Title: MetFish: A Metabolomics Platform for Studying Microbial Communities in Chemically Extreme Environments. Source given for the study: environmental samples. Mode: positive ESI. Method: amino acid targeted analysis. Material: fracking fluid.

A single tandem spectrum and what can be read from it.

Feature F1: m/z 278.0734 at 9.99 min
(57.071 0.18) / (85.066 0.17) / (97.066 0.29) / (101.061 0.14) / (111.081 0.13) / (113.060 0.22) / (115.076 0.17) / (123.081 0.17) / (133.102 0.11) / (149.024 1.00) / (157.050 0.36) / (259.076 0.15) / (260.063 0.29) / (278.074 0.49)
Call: Neutral losses: H2O to 260.063. By mass alone: 115.076 C6H11O2+, 113.060 C6H9O2+, 57.071 C4H9+. No confident formula. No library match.
